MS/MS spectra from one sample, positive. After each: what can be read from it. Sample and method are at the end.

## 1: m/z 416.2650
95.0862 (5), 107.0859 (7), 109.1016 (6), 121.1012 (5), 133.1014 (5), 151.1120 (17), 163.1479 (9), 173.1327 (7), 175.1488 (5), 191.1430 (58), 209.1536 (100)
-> C21H38NO7+; most likely C21H34O7 as [M+NH4]+. No structure assigned. Observed at 4.7 min.
Peak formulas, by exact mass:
95.0862 C7H11+
107.0859 C8H11+
109.1016 C8H13+
121.1012 C9H13+
133.1014 C10H13+
151.1120 C10H15O+
163.1479 C12H19+
173.1327 C13H17+
175.1488 C13H19+
191.1430 C13H19O+
209.1536 C13H21O2+

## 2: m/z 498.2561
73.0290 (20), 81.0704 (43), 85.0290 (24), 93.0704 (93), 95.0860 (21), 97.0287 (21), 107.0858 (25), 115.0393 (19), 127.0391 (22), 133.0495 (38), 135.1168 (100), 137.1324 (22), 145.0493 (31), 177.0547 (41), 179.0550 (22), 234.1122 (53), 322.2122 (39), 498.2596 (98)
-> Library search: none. Candidate ion formulas, none certain: C21H40NO12+ 0.19. Fragments with one fitting formula: 137.1324 C10H17+, 135.1168 C10H15+, 127.0391 C6H7O3+, 115.0393 C5H7O3+, 107.0858 C8H11+, 97.0287 C5H5O2+, 95.0860 C7H11+, 93.0704 C7H9+, 85.0290 C4H5O2+, 81.0704 C6H9+, 73.0290 C3H5O2+. Observed at 4.3 min.

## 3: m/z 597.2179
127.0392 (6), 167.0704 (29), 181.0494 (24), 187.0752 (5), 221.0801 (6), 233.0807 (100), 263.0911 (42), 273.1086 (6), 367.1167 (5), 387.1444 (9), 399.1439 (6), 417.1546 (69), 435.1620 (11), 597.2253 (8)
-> [M+H]+ of C28H36O14; a weak lead is COc1cc(C(=O)C2COC(c3cc(OC)c(OC4OC(CO)C(O)C(O)C4O)c(OC)c3)C2CO)cc(OC)c1O or something close to it. Likely class: Lignan glycosides. Observed at 4.6 min.
Peak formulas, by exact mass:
127.0392 C6H7O3+
167.0704 C9H11O3+
181.0494 C9H9O4+
187.0752 C12H11O2+
233.0807 C13H13O4+
263.0911 C14H15O5+
387.1444 C21H23O7+
399.1439 C22H23O7+
417.1546 C22H25O8+
597.2253 C28H37O14+ precursor

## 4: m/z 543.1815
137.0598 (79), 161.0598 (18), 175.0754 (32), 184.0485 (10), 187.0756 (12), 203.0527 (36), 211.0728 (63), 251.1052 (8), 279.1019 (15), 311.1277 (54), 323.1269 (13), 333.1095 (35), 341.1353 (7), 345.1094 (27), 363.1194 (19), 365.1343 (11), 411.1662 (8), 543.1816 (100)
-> [M+Na]+ of C26H32O11; a weak lead is COc1cc(C2Oc3c(OC)cc(C=CCOC4OC(CO)C(O)C(O)C4O)cc3C2CO)ccc1O or something close to it. Likely class: 2-arylbenzofuran flavonoids. Observed at 4.7 min.
Chance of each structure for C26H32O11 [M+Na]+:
COc1cc(C2Oc3c(OC)cc(C=CCOC4OC(CO)C(O)C(O)C4O)cc3C2CO)ccc1O, p=35%
Dehydrodiconiferyl alcohol 4-O-beta-D-glucopyranoside, COc1cc(C2Oc3c(OC)cc(C=CCO)cc3C2CO)ccc1OC1OC(CO)C(O)C(O)C1O, p=8%
other, p=57%
Peak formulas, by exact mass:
137.0598 C8H9O2+
161.0598 C10H9O2+
175.0754 C11H11O2+
187.0756 C12H11O2+
203.0527 C6H12NaO6+
211.0728 C12H12NaO2+
251.1052 C15H16NaO2+
279.1019 C18H15O3+
311.1277 C19H19O4+
323.1269 C18H20NaO4+
333.1095 C19H18NaO4+
341.1353 C18H22NaO5+
345.1094 C20H18NaO4+
411.1662 C20H27O9+
543.1816 C26H32NaO11+ precursor

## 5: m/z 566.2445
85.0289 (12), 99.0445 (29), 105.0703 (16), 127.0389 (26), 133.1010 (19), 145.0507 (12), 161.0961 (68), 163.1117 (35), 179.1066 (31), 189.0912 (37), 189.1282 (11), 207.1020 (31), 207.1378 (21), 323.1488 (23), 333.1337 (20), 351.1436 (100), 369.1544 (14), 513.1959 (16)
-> C24H40NO14+; most likely C24H36O14 as [M+NH4]+. No structure assigned. Observed at 4.3 min.
Peak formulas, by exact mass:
85.0289 C4H5O2+
99.0445 C5H7O2+
105.0703 C8H9+
127.0389 C6H7O3+
133.1010 C10H13+
145.0507 C6H9O4+
161.0961 C11H13O+
163.1117 C11H15O+
179.1066 C11H15O2+
189.0912 C12H13O2+
189.1282 C13H17O+
207.1020 C12H15O3+
207.1378 C13H19O2+
323.1488 C17H23O6+
369.1544 C18H25O8+
513.1959 C24H33O12+ (loss of 2 H2O + NH3)

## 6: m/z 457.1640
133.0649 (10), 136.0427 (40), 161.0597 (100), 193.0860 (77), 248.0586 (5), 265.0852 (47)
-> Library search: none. Candidate ion formulas, none certain: C20H29N2O8S+ 0.68. If right, neutral C20H28N2O8S, [M+H]+. If C20H29N2O8S+: fragments: 265.0852 C9H17N2O5S+, 248.0586 C9H14NO5S+, 193.0860 C11H13O3+, 161.0597 C10H9O2+, 136.0427 C4H10NO2S+, 133.0649 C9H9O+. Observed at 4.6 min.

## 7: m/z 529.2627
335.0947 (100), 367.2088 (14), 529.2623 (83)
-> Ion formula probably C24H42NaO11+. Observed at 4.5 min.
Chance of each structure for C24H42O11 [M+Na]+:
CC1=C(CCC(C)O)C(C)(C)CC(OC2OC(COC3OCC(O)C(O)C3O)C(O)C(O)C2O)C1, p=19%
4-Megastigmene-6a,9R-diol 9-[apiosyl-(1->6)-glucoside], CC1=CCCC(C)(C)C1(O)CCC(C)OC1OC(COC2OCC(O)(CO)C2O)C(O)C(O)C1O, p=6%
other, p=75%
Peak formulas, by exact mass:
335.0947 C11H20NaO10+
367.2088 C18H32NaO6+
529.2623 C24H42NaO11+ precursor

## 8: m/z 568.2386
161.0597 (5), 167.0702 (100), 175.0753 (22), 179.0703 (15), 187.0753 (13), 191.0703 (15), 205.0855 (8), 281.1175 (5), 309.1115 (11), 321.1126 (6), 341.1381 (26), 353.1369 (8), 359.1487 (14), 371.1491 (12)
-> [M+NH4]+ of C27H34O12; a weak lead is Scorzonoside, COc1cc(C2Oc3c(OC)cc(C=CCO)cc3C2CO)cc(OC)c1OC1OC(CO)C(O)C(O)C1O or something close to it. Likely class: 2-arylbenzofuran flavonoids. Observed at 4.4 min.
Chance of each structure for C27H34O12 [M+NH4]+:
Scorzonoside, COc1cc(C2Oc3c(OC)cc(C=CCO)cc3C2CO)cc(OC)c1OC1OC(CO)C(O)C(O)C1O, p=13%
COc1cc(C2Oc3c(OC)cc(C=CCO)cc3C2COC2OC(CO)C(O)C(O)C2O)cc(OC)c1O, p=4%
other, p=83%
Peak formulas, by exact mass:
161.0597 C10H9O2+
167.0702 C9H11O3+
175.0753 C11H11O2+
179.0703 C10H11O3+
187.0753 C12H11O2+
191.0703 C11H11O3+
205.0855 C12H13O3+
281.1175 C18H17O3+
341.1381 C20H21O5+
359.1487 C20H23O6+
371.1491 C21H23O6+

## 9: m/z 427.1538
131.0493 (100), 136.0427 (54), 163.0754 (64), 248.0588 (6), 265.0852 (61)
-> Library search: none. Candidate ion formulas, none certain: C19H27N2O7S+ 0.72. If right, neutral C19H26N2O7S, [M+H]+. If C19H27N2O7S+: peaks explained: 265.0852 C9H17N2O5S+, 248.0588 C9H14NO5S+, 163.0754 C10H11O2+, 136.0427 C4H10NO2S+, 131.0493 C9H7O+. Observed at 4.7 min.

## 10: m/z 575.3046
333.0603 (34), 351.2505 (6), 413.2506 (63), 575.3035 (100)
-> C26H48NaO12+; most likely C26H48O12 as [M+Na]+. No structure assigned. Observed at 4.5 min.
Peak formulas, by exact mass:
351.2505 C19H36NaO4+
413.2506 C20H38NaO7+
575.3035 C26H48NaO12+ precursor

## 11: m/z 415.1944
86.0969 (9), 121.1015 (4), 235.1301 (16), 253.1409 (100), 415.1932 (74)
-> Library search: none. No formula scored well. Neutral losses: C6H10O5 to 253.1409, C6H12O6 to 235.1301. Fragments with one fitting formula: 86.0969 C5H12N+. Observed at 4.8 min.

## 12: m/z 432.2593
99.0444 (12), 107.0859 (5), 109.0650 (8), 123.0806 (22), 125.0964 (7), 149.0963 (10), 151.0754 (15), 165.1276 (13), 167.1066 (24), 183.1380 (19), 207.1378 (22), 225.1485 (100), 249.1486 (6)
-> Ion formula C21H38NO8+; adduct and structure open. Likely class: Prenol lipids. This scan alone may not settle the call. Observed at 4.6 min.
Peak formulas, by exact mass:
99.0444 C5H7O2+
107.0859 C8H11+
109.0650 C7H9O+
123.0806 C8H11O+
125.0964 C8H13O+
149.0963 C10H13O+
151.0754 C9H11O2+
165.1276 C11H17O+
167.1066 C10H15O2+
183.1380 C11H19O2+
207.1378 C13H19O2+
225.1485 C13H21O3+

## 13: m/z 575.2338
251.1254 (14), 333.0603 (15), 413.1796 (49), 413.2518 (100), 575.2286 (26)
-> Ion formula probably C24H40NaO14+. This scan alone may not settle the call. Observed at 4.7 min.
Peak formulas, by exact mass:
251.1254 C12H20NaO4+
413.1796 C18H30NaO9+
413.2518 C20H38NaO7+
575.2286 C24H40NaO14+ precursor

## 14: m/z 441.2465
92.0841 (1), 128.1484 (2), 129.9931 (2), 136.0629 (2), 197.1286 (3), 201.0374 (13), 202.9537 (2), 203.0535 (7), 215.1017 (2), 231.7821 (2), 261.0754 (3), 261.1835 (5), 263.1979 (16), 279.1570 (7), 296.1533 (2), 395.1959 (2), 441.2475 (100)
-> C21H38NaO8+; most likely C21H38O8 as [M+Na]+. No structure assigned. This scan alone may not settle the call. Observed at 4.9 min.
Peak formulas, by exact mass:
201.0374 C6H10NaO6+
203.0535 C6H12NaO6+
261.1835 C15H26NaO2+
263.1979 C15H28NaO2+
279.1570 C14H24NaO4+
441.2475 C21H38NaO8+ precursor

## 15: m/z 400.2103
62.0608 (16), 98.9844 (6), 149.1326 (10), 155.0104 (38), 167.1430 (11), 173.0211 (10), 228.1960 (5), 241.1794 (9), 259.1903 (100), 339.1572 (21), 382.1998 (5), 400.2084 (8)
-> Tentatively the lipid LPE 11:0;O (C16H34NO8P, [M+H]+). Observed at 4.9 min.
Peak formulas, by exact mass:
62.0608 C2H8NO+
98.9844 H4O4P+
149.1326 C11H17+
155.0104 C3H8O5P+
167.1430 C11H19O+
173.0211 C3H10O6P+
228.1960 C13H26NO2+
241.1794 C14H25O3+
259.1903 C14H27O4+
339.1572 C14H28O7P+ (loss of C2H7NO)
382.1998 C16H33NO7P+ (loss of H2O)
400.2084 C16H35NO8P+ precursor

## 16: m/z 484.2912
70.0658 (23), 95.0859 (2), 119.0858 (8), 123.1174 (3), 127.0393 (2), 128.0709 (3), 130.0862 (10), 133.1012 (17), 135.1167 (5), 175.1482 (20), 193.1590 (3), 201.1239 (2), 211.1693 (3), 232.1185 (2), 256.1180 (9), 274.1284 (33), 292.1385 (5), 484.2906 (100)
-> Ion formula probably C25H42NO8+. Observed at 4.5 min.
Peak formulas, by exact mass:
70.0658 C4H8N+
95.0859 C7H11+
119.0858 C9H11+
123.1174 C9H15+
127.0393 C6H7O3+
128.0709 C6H10NO2+
130.0862 C6H12NO2+
133.1012 C10H13+
135.1167 C10H15+
175.1482 C13H19+
193.1590 C13H21O+
211.1693 C13H23O2+
232.1185 C10H18NO5+
256.1180 C12H18NO5+
274.1284 C12H20NO6+
292.1385 C12H22NO7+
484.2906 C25H42NO8+ precursor

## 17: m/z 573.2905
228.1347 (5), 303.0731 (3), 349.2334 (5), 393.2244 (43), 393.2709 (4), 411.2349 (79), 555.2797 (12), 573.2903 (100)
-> Ion formula probably C26H46NaO12+. This scan alone may not settle the call. Observed at 4.8 min.
Peak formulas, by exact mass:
393.2244 C20H34NaO6+
411.2349 C20H36NaO7+
555.2797 C26H44NaO11+ (loss of H2O)
573.2903 C26H46NaO12+ precursor

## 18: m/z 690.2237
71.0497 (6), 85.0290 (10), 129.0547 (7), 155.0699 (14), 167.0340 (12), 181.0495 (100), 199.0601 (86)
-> C29H40NO18+; most likely C29H36O18 as [M+NH4]+. No structure assigned. Likely class: Tannins. Observed at 4.3 min.
Peak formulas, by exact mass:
71.0497 C4H7O+
85.0290 C4H5O2+
129.0547 C6H9O3+
155.0699 C8H11O3+
167.0340 C8H7O4+
181.0495 C9H9O4+
199.0601 C9H11O5+

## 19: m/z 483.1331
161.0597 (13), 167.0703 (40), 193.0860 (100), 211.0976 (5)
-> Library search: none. Candidate ion formulas, none certain: C23H23N4O6S+ 0.26. Observed at 4.9 min.

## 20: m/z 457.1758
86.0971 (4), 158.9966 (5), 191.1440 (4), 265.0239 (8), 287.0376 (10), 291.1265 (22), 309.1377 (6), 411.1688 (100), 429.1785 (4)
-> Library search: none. Candidate ion formulas, none certain: C19H29N4O7S+ 0.11. Observed at 4.9 min.

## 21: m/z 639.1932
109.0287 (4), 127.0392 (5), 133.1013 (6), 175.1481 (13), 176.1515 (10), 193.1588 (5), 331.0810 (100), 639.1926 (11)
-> C29H35O16+; most likely C29H34O16 as [M+H]+. No structure assigned. Likely class: Flavonoids. Observed at 4.8 min.
Peak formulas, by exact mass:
109.0287 C6H5O2+
127.0392 C6H7O3+
133.1013 C10H13+
175.1481 C13H19+
193.1588 C13H21O+
331.0810 C17H15O7+
639.1926 C29H35O16+ precursor

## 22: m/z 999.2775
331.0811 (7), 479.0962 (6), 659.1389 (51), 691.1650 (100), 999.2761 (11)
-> C45H52NaO24+; most likely C45H52O24 as [M+Na]+. No structure assigned. Another ion of the same compound would help confirm this. Observed at 4.5 min.
Peak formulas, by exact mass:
331.0811 C17H15O7+
479.0962 C23H20NaO10+
999.2761 C45H52NaO24+ precursor

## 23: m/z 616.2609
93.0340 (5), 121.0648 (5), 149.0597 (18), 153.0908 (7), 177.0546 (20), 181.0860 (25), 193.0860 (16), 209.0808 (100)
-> [M+NH4]+ of C28H38O14; a weak lead is COc1cc(C=CCO)cc(OC)c1OC(CO)C(O)c1cc(OC)c(OC2OC(CO)C(O)C(O)C2O)c(OC)c1 or something close to it. Likely class: Lignan glycosides. Observed at 4.3 min.
Chance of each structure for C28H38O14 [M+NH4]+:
COc1cc(C=CCO)cc(OC)c1OC(CO)C(O)c1cc(OC)c(OC2OC(CO)C(O)C(O)C2O)c(OC)c1, p=11%
COc1cc(C(O)C(COC2OC(CO)C(O)C(O)C2O)Oc2c(OC)cc(C=CCO)cc2OC)cc(OC)c1O, p=9%
COc1cc(C(O)C(CO)Oc2c(OC)cc(C=CCOC3OC(CO)C(O)C(O)C3O)cc2OC)cc(OC)c1O, p=4%
COc1cc(C(O)C(COC2C(O)OC(CO)C(O)C2O)Oc2c(OC)cc(C=CCO)cc2OC)cc(OC)c1O, p=3%
other, p=73%
Peak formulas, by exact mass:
93.0340 C6H5O+
121.0648 C8H9O+
149.0597 C9H9O2+
153.0908 C9H13O2+
177.0546 C10H9O3+
181.0860 C10H13O3+
193.0860 C11H13O3+
209.0808 C11H13O4+

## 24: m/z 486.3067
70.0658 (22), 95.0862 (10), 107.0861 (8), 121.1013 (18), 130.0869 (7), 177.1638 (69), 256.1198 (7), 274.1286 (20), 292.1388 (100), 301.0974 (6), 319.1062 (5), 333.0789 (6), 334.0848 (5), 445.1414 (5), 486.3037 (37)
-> Ion formula probably C25H44NO8+. Observed at 4.3 min.
Peak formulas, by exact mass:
70.0658 C4H8N+
95.0862 C7H11+
107.0861 C8H11+
121.1013 C9H13+
130.0869 C6H12NO2+
177.1638 C13H21+
274.1286 C12H20NO6+
292.1388 C12H22NO7+
486.3037 C25H44NO8+ precursor

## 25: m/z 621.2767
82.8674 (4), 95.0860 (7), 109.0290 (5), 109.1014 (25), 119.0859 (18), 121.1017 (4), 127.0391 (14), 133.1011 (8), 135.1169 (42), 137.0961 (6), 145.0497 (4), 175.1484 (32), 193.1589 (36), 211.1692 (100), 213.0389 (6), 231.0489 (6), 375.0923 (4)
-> C28H45O15+; most likely C28H44O15 as [M+H]+. No structure assigned. Observed at 4.8 min.
Peak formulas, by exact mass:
95.0860 C7H11+
109.0290 C6H5O2+
109.1014 C8H13+
119.0859 C9H11+
121.1017 C9H13+
127.0391 C6H7O3+
133.1011 C10H13+
135.1169 C10H15+
137.0961 C9H13O+
145.0497 C6H9O4+
175.1484 C13H19+
193.1589 C13H21O+
211.1692 C13H23O2+
213.0389 C9H9O6+
375.0923 C15H19O11+

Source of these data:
Organism or sample type: Goeppertia ornata
Instrument: Orbitrap Fusion
Setting: botanical garden, adult live plants
Material: leaf
Data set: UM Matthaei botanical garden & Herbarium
Tags: Plant peptides
